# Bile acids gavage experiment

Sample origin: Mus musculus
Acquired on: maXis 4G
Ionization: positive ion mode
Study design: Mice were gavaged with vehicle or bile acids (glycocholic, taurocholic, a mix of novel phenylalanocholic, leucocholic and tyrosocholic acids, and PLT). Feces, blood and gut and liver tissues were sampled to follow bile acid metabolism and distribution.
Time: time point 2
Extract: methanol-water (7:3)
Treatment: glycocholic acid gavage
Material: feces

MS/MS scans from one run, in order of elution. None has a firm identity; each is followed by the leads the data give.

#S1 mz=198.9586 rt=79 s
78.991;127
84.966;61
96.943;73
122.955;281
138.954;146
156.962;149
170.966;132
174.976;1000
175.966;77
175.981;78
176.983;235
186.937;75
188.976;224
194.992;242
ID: Likely inorganic or metal-containing ion.

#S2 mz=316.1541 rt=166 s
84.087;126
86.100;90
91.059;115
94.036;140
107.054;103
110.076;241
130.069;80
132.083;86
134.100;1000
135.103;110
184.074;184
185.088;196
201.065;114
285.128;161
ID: Ion formula probably C18H22NO4+. A better scan would help confirm this. Much of the strong signal is not assigned to this ion.

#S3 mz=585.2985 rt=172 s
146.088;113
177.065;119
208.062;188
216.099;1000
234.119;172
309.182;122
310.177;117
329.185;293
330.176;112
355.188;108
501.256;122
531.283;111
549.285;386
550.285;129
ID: Tentative formulas, best first: C28H45N2O11+, score 0.26; C32H40F3N4O3+, score 0.09.

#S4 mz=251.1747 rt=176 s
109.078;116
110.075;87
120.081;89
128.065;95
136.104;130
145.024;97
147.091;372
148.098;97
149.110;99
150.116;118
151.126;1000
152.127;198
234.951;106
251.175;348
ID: Ion formula probably C14H23N2O2+. Much of the strong signal is not assigned to this ion.

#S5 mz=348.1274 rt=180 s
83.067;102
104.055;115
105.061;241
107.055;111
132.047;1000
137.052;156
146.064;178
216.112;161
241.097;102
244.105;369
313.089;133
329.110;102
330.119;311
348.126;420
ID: Mass differences fit H2O to 330.119.

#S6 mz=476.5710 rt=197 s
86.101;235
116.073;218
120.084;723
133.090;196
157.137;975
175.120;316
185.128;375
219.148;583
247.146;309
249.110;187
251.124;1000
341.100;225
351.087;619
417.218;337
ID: No confident match or formula.

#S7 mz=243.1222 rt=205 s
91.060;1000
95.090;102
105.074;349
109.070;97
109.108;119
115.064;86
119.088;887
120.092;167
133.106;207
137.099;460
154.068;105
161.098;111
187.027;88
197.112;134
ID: Ion formula probably C12H19O5+. A better scan would help confirm this. Much of the strong signal is not assigned to this ion.

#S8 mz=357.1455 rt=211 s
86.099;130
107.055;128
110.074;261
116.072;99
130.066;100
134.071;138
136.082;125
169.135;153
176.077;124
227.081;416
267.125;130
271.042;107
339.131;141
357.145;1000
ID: Low-mass fragments fit 130.066 C9H8N+, 116.072 C5H10NO2+.
